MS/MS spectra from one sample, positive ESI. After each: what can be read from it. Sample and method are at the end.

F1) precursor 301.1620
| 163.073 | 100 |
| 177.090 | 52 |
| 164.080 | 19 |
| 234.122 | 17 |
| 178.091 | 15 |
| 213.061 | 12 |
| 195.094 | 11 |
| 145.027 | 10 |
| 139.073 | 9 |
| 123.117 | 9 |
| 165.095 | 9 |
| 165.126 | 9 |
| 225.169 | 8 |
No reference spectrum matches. No formula scored well. By mass alone: 123.117 C9H15+. Elutes at 3.3 min.

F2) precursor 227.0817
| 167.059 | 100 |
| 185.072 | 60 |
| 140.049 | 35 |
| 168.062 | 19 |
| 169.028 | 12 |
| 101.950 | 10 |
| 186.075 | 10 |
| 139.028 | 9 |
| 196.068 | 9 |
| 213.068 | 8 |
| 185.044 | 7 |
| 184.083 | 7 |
Likely methyl 9H-pyrido[3,4-b]indole-3-carboxylate, COC(=O)c1cc2c(cn1)[nH]c1ccccc12 (C13H10N2O2, [M+H]+). Estimated probability 0.72. Elutes at 3.5 min.
Peak formulas, by exact mass: m/z 140.049 C10H6N+ (loss of C3H5NO2); m/z 167.059 C11H7N2+ from *c1cc2c(cn1)[nH]c1ccccc12; m/z 185.072 C11H9N2O+ (loss of C2H2O)
Possible structures for C13H10N2O2 [M+H]+ (probability): 0.72 methyl 9H-pyrido[3,4-b]indole-3-carboxylate, COC(=O)c1cc2c(cn1)[nH]c1ccccc12; 0.08 COC(=O)c1nccc2c1[nH]c1ccccc12; 0.20 something else

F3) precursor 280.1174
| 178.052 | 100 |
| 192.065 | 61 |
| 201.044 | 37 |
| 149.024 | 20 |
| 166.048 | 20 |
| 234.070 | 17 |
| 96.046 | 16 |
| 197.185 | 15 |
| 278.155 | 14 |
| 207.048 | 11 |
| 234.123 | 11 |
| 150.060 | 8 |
The ion is C14H18NO5+. This scan alone may not settle the call. Elutes at 3.6 min.

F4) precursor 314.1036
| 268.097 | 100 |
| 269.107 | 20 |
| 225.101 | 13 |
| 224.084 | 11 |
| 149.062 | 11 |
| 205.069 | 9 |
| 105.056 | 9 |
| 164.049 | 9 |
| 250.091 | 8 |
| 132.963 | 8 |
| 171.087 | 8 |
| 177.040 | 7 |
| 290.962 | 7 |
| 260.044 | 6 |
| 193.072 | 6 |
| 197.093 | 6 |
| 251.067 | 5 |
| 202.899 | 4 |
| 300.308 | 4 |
Likely formula C17H15NO5 ([M+H]+, ion C17H16NO5+). Class: Carboxylic acids and derivatives. This scan alone may not settle the call. Estimated probability 0.90. Elutes at 3.6 min.
Peak formulas, by exact mass: m/z 105.056 C4H9O3+; m/z 224.084 C15H12O2+•; m/z 268.097 C16H14NO3+ (loss of CH2O2); m/z 269.107 C16H15NO3+•
Possible structures for C17H15NO5 [M+H]+ (probability): 0.17 O=C(O)C(Cc1ccccc1)N1Cc2c(O)cc(O)cc2C1=O (in silico); 0.83 something else

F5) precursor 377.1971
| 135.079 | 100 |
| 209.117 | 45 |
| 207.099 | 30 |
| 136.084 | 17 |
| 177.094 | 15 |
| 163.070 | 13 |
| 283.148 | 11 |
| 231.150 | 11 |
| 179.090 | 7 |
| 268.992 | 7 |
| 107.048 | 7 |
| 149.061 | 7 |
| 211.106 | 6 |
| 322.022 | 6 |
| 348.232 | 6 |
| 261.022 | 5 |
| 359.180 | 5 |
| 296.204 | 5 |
The ion is C21H29O6+. This scan alone may not settle the call. Elutes at 4.0 min.

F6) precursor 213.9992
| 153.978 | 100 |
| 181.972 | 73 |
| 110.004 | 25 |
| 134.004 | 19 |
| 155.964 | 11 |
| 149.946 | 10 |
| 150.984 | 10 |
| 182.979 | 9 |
Tentatively methyl 1,3-benzothiazole-2-sulfinate, COS(=O)c1nc2ccccc2s1 (C8H7NO2S2, [M+H]+). Estimated probability 0.60. Elutes at 4.3 min.
Peak formulas, by exact mass: m/z 153.978 C6H4NS2+ (loss of C2H4O2); m/z 181.972 C7H4NOS2+ (loss of CH4O)
Possible structures for C8H7NO2S2 [M+H]+ (probability): 0.60 methyl 1,3-benzothiazole-2-sulfinate, COS(=O)c1nc2ccccc2s1; 0.04 COC(=O)c1ccsc1N=CC=S; 0.36 something else

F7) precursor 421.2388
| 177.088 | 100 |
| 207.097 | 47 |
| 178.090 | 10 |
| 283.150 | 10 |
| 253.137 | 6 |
Likely COCOCN(COC)c1nc(N(COC)COC)nc(N(COC)COC)n1 (C16H32N6O7, [M+H]+). Class: Organonitrogen compounds. Estimated probability 0.76. Elutes at 4.3 min.
Peak formulas, by exact mass: m/z 283.150 C10H23N2O7+ (loss of C6H10N4)
Possible structures for C16H32N6O7 [M+H]+ (probability): 0.76 COCOCN(COC)c1nc(N(COC)COC)nc(N(COC)COC)n1; 0.24 something else

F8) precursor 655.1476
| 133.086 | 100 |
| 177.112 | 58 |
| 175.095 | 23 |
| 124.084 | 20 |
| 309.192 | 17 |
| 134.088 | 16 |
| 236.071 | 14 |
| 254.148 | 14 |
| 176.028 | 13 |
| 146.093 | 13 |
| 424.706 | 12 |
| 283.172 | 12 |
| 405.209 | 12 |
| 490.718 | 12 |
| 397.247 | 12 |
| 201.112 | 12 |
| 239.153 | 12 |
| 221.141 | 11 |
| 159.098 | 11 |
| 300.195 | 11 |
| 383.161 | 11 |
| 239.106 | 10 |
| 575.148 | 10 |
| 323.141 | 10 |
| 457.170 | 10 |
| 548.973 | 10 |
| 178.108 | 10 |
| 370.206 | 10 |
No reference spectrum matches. No formula scored well. Elutes at 4.4 min.

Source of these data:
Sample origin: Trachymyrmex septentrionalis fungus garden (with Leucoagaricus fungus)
Acquired on: maXis
Run details: extract: dichloromethane-methanol 2:1; method: UPLC C18 reversed phase, maXis Q-TOF, ESI positive; health: healthy; material: fungus garden; setting: Georgia (colony collection site); latitude and longitude as deposited: 33.08 N, 81.77 W
Title: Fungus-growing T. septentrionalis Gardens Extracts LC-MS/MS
